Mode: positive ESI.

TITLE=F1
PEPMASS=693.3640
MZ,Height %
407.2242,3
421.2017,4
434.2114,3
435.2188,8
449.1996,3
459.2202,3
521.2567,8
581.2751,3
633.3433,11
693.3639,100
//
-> Neutral losses: C2H4O2 to 633.3433. Energy setting: 27.5.

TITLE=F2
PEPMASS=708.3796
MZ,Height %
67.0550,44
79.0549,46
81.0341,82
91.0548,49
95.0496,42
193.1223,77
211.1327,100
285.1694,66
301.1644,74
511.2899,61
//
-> C33H58NO15+; most likely C33H54O15 as [M+NH4]+. No structure assigned. Energy setting: 27.5.
Fragment ions: 511.2899 = C27H43O9+ | 301.1644 = C15H25O6+ | 285.1694 = C15H25O5+ | 211.1327 = C12H19O3+ | 193.1223 = C12H17O2+ | 95.0496 = C6H7O+ | 91.0548 = C7H7+ | 81.0341 = C5H5O+ | 79.0549 = C6H7+ | 67.0550 = C5H7+

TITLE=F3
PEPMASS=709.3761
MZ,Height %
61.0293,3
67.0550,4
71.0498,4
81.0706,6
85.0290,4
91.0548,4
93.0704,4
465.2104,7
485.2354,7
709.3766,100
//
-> Best ion formula, uncertain: C35H58NaO13+. Energy setting: 27.5.
Fragment ions: 709.3766 = C35H58NaO13+ (precursor) | 485.2354 = C22H38NaO10+ | 465.2104 = C22H34NaO9+ | 93.0704 = C7H9+ | 91.0548 = C7H7+ | 85.0290 = C4H5O2+ | 81.0706 = C6H9+ | 71.0498 = C4H7O+ | 67.0550 = C5H7+ | 61.0293 = C2H5O2+

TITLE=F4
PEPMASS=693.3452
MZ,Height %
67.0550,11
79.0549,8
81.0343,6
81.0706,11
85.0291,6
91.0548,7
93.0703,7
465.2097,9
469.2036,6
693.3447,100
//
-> C34H54NaO13+; most likely C34H54O13 as [M+Na]+. No structure assigned. Energy setting: 27.5.
Fragment ions: 693.3447 = C34H54NaO13+ (precursor) | 469.2036 = C21H34NaO10+ | 465.2097 = C22H34NaO9+ | 93.0703 = C7H9+ | 91.0548 = C7H7+ | 85.0291 = C4H5O2+ | 81.0706 = C6H9+ | 81.0343 = C5H5O+ | 79.0549 = C6H7+ | 67.0550 = C5H7+

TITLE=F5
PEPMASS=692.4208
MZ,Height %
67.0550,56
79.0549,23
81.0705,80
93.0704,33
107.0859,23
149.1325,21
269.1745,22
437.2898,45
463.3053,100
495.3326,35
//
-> Best ion formula, uncertain: C34H62NO13+. Energy setting: 27.5.
Fragment ions: 495.3326 = C28H47O7+ | 437.2898 = C25H41O6+ | 269.1745 = C15H25O4+ | 149.1325 = C11H17+ | 107.0859 = C8H11+ | 93.0704 = C7H9+ | 81.0705 = C6H9+ | 79.0549 = C6H7+ | 67.0550 = C5H7+

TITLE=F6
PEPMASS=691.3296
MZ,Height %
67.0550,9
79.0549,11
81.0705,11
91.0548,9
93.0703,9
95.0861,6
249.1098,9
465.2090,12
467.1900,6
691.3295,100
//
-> By mass alone: 93.0703 C7H9+. Energy setting: 27.5.

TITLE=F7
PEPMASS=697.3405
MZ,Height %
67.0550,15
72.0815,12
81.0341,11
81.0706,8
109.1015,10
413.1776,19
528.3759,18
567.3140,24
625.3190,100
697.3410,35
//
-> By mass alone: 109.1015 C8H13+. Energy setting: 27.5.

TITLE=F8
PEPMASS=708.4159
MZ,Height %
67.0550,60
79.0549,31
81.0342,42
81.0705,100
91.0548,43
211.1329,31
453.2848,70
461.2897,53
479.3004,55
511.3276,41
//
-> C34H62NO14+; most likely C34H58O14 as [M+NH4]+. No structure assigned. Energy setting: 27.5.
Fragment ions: 511.3276 = C28H47O8+ | 453.2848 = C25H41O7+ | 211.1329 = C12H19O3+ | 91.0548 = C7H7+ | 81.0705 = C6H9+ | 81.0342 = C5H5O+ | 79.0549 = C6H7+ | 67.0550 = C5H7+

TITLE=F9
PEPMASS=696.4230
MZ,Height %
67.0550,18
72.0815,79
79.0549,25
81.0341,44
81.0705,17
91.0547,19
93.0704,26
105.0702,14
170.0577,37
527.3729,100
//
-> By mass alone: 105.0702 C8H9+, 93.0704 C7H9+. Energy setting: 27.5.

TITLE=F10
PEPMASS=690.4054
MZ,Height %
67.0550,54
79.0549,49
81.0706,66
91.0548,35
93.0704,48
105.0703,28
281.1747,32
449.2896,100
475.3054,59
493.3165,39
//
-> Best ion formula, uncertain: C34H60NO13+. Energy setting: 27.5.
Fragment ions: 493.3165 = C28H45O7+ | 449.2896 = C26H41O6+ | 281.1747 = C16H25O4+ | 105.0703 = C8H9+ | 93.0704 = C7H9+ | 91.0548 = C7H7+ | 81.0706 = C6H9+ | 79.0549 = C6H7+ | 67.0550 = C5H7+

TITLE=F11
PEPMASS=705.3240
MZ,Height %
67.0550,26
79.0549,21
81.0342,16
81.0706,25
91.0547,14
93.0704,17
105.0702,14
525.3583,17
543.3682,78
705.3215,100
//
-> By mass alone: 105.0702 C8H9+. Energy setting: 27.5.

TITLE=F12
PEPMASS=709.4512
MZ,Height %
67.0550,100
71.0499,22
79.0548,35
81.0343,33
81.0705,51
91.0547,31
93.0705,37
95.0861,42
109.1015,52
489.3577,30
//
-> Best ion formula, uncertain: C39H65O11+. Energy setting: 27.5.
Fragment ions: 489.3577 = C30H49O5+ | 109.1015 = C8H13+ | 95.0861 = C7H11+ | 93.0705 = C7H9+ | 91.0547 = C7H7+ | 81.0705 = C6H9+ | 81.0343 = C5H5O+ | 79.0548 = C6H7+ | 71.0499 = C4H7O+ | 67.0550 = C5H7+

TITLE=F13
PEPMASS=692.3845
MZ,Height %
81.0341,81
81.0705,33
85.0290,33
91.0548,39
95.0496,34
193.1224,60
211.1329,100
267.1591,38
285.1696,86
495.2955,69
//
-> A weak lead: MGDG 24:4;O4, C33H54O14, [M+NH4]+. Energy setting: 27.5.
Fragment ions: 495.2955 = C27H43O8+ | 285.1696 = C15H25O5+ | 267.1591 = C15H23O4+ | 211.1329 = C12H19O3+ | 193.1224 = C12H17O2+ | 95.0496 = C6H7O+ | 91.0548 = C7H7+ | 85.0290 = C4H5O2+ | 81.0705 = C6H9+ | 81.0341 = C5H5O+

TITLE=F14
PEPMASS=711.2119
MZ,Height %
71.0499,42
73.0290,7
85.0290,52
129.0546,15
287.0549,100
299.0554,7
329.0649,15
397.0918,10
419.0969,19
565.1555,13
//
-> C32H39O18+; most likely C32H38O18 as [M+H]+. No structure assigned. Class: Flavonoids. Energy setting: 27.5.
Fragment ions: 565.1555 = C26H29O14+ | 419.0969 = C20H19O10+ | 397.0918 = C21H17O8+ | 329.0649 = C17H13O7+ | 299.0554 = C16H11O6+ | 287.0549 = C15H11O6+ | 129.0546 = C6H9O3+ | 85.0290 = C4H5O2+ | 73.0290 = C3H5O2+ | 71.0499 = C4H7O+
Chance of each structure for C32H38O18 [M+H]+: hermannioside B, CC1OC(Oc2cc(O)c3c(=O)c(OC4OCC(O)C(O)C4OC4OC(C)C(O)C(O)C4O)c(-c4ccc(O)cc4)oc3c2)C(O)C(O)C1O, p=0.14 | not listed, p=0.86

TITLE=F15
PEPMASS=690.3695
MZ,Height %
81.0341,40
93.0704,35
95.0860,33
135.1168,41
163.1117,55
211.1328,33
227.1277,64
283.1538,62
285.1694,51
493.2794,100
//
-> A weak lead: MGDG 24:5;O4, C33H52O14, [M+NH4]+. Energy setting: 27.5.
Fragment ions: 493.2794 = C27H41O8+ | 285.1694 = C15H25O5+ | 283.1538 = C15H23O5+ | 227.1277 = C12H19O4+ | 211.1328 = C12H19O3+ | 163.1117 = C11H15O+ | 135.1168 = C10H15+ | 95.0860 = C7H11+ | 93.0704 = C7H9+ | 81.0341 = C5H5O+

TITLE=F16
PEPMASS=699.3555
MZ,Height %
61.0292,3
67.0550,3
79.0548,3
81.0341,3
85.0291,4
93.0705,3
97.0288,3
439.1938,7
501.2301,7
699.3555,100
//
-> Best ion formula, uncertain: C33H56NaO14+. Energy setting: 27.5.
Fragment ions: 699.3555 = C33H56NaO14+ (precursor) | 501.2301 = C22H38NaO11+ | 439.1938 = C20H32NaO9+ | 97.0288 = C5H5O2+ | 93.0705 = C7H9+ | 85.0291 = C4H5O2+ | 81.0341 = C5H5O+ | 79.0548 = C6H7+ | 67.0550 = C5H7+ | 61.0292 = C2H5O2+

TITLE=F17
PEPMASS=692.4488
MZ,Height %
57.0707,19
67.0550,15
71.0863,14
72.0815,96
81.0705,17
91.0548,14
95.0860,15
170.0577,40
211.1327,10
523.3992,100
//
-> By mass alone: 95.0860 C7H11+. Energy setting: 27.5.

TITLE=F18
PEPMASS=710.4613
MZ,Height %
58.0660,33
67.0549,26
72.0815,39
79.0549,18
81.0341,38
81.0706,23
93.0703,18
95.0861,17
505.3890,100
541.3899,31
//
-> By mass alone: 93.0703 C7H9+. Energy setting: 27.5.

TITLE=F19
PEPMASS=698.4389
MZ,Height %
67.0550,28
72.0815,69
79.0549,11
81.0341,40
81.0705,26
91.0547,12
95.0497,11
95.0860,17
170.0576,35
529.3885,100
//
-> By mass alone: 95.0860 C7H11+. Energy setting: 27.5.

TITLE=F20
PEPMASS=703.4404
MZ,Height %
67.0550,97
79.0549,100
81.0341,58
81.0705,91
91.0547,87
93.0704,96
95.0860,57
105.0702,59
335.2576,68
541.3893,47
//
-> Neutral losses: C6H10O5 to 541.3893. By mass alone: 105.0702 C8H9+, 95.0860 C7H11+. Energy setting: 27.5.

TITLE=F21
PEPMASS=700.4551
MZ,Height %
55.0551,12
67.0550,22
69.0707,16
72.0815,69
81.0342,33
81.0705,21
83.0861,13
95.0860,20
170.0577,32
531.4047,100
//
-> Best ion formula, uncertain: C37H67NO9P+. Energy setting: 27.5.
Fragment ions: 531.4047 = C33H55O5+ | 170.0577 = C4H13NO4P+ | 95.0860 = C7H11+ | 83.0861 = C6H11+ | 81.0705 = C6H9+ | 81.0342 = C5H5O+ | 72.0815 = C4H10N+ | 69.0707 = C5H9+ | 67.0550 = C5H7+ | 55.0551 = C4H7+

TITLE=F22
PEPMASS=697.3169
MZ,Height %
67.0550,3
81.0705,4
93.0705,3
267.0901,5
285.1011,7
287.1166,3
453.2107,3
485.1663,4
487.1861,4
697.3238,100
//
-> Unassigned. Energy setting: 27.5.

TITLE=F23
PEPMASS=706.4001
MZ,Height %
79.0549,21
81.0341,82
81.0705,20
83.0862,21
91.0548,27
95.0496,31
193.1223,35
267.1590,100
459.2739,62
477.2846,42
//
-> C34H60NO14+; most likely C34H56O14 as [M+NH4]+. No structure assigned. Energy setting: 27.5.
Fragment ions: 267.1590 = C15H23O4+ | 193.1223 = C12H17O2+ | 95.0496 = C6H7O+ | 91.0548 = C7H7+ | 83.0862 = C6H11+ | 81.0705 = C6H9+ | 81.0341 = C5H5O+ | 79.0549 = C6H7+

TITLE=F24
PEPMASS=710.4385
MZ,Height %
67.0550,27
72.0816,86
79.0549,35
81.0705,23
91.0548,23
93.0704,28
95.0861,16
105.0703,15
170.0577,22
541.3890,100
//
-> By mass alone: 105.0703 C8H9+. Energy setting: 27.5.

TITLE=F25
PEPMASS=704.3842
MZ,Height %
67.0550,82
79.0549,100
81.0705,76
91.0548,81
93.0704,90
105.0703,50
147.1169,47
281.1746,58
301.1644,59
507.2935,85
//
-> C34H58NO14+; most likely C34H54O14 as [M+NH4]+. No structure assigned. Energy setting: 27.5.
Fragment ions: 301.1644 = C15H25O6+ | 281.1746 = C16H25O4+ | 147.1169 = C11H15+ | 105.0703 = C8H9+ | 93.0704 = C7H9+ | 91.0548 = C7H7+ | 81.0705 = C6H9+ | 79.0549 = C6H7+ | 67.0550 = C5H7+

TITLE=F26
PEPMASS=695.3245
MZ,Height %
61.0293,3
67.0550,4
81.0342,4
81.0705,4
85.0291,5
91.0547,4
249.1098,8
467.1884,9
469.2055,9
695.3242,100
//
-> Best ion formula, uncertain: C33H52NaO14+. Energy setting: 27.5.
Fragment ions: 695.3242 = C33H52NaO14+ (precursor) | 467.1884 = C21H32NaO10+ | 249.1098 = C12H18NaO4+ | 91.0547 = C7H7+ | 85.0291 = C4H5O2+ | 81.0705 = C6H9+ | 81.0342 = C5H5O+ | 67.0550 = C5H7+ | 61.0293 = C2H5O2+

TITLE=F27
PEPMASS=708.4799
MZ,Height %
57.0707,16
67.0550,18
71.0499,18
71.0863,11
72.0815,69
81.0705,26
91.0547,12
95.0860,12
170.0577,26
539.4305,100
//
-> By mass alone: 91.0547 C7H7+. Energy setting: 27.5.

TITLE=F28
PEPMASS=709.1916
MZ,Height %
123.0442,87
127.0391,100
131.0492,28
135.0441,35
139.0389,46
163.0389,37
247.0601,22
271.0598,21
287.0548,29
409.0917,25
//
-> Best ion formula, uncertain: C39H33O13+. Energy setting: 27.5.
Fragment ions: 409.0917 = C22H17O8+ | 287.0548 = C15H11O6+ | 271.0598 = C15H11O5+ | 247.0601 = C13H11O5+ | 163.0389 = C9H7O3+ | 139.0389 = C7H7O3+ | 135.0441 = C8H7O2+ | 131.0492 = C9H7O+ | 127.0391 = C6H7O3+ | 123.0442 = C7H7O2+

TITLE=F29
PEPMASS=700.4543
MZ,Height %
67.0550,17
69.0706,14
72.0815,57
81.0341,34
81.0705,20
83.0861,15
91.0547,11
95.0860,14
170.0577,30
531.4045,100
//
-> Best ion formula, uncertain: C37H67NO9P+. Energy setting: 27.5.
Fragment ions: 531.4045 = C33H55O5+ | 170.0577 = C4H13NO4P+ | 95.0860 = C7H11+ | 91.0547 = C7H7+ | 83.0861 = C6H11+ | 81.0705 = C6H9+ | 81.0341 = C5H5O+ | 72.0815 = C4H10N+ | 69.0706 = C5H9+ | 67.0550 = C5H7+

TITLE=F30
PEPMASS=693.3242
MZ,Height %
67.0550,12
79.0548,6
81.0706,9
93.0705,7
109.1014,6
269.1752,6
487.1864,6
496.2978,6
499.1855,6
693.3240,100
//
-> By mass alone: 109.1014 C8H13+. Energy setting: 27.5.

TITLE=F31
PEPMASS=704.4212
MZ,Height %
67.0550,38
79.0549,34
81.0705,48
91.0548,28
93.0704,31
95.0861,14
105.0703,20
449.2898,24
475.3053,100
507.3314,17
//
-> Ion formula C35H62NO13+; adduct and structure open. Energy setting: 27.5.
Fragment ions: 507.3314 = C29H47O7+ | 449.2898 = C26H41O6+ | 105.0703 = C8H9+ | 95.0861 = C7H11+ | 93.0704 = C7H9+ | 91.0548 = C7H7+ | 81.0705 = C6H9+ | 79.0549 = C6H7+ | 67.0550 = C5H7+

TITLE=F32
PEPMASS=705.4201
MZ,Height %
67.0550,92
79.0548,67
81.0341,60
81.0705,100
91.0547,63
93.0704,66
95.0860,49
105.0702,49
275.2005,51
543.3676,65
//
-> Neutral losses: C6H10O5 to 543.3676. By mass alone: 105.0702 C8H9+, 95.0860 C7H11+. Energy setting: 27.5.

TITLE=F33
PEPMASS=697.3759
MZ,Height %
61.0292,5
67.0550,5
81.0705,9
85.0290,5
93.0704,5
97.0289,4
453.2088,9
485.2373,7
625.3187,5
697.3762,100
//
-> Best ion formula, uncertain: C34H58NaO13+. Energy setting: 27.5.
Fragment ions: 697.3762 = C34H58NaO13+ (precursor) | 625.3187 = C30H50NaO12+ loss of C4H8O | 485.2373 = C24H37O10+ | 453.2088 = C21H34NaO9+ | 97.0289 = C5H5O2+ | 93.0704 = C7H9+ | 85.0290 = C4H5O2+ | 81.0705 = C6H9+ | 67.0550 = C5H7+ | 61.0292 = C2H5O2+

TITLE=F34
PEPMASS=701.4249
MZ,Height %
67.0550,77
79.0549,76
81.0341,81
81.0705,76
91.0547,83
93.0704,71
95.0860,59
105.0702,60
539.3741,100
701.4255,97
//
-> Best ion formula, uncertain: C40H61O10+. Energy setting: 27.5.
Fragment ions: 701.4255 = C40H61O10+ (precursor) | 539.3741 = C34H51O5+ | 105.0702 = C8H9+ | 95.0860 = C7H11+ | 93.0704 = C7H9+ | 91.0547 = C7H7+ | 81.0705 = C6H9+ | 81.0341 = C5H5O+ | 79.0549 = C6H7+ | 67.0550 = C5H7+

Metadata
Species named by the depositors: Cheniella glauca
MS platform: Q Exactive
Data set: Reference metabolome of Cheniella glauca, several tissues, redundant spectra removed
